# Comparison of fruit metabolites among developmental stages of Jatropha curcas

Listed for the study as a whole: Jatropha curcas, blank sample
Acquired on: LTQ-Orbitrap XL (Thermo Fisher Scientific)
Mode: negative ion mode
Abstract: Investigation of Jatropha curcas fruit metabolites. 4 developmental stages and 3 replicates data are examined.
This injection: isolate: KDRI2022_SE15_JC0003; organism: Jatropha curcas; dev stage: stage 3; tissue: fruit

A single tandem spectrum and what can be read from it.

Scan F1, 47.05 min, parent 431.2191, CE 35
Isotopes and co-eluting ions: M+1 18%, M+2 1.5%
152.9951,1.00 C3H6O5P-
171.0696,0.09
Annotation: Tentatively the lipid LPA 18:3 (C21H37O7P, [M-H]-). A better scan would help confirm this. (p = 0.66)
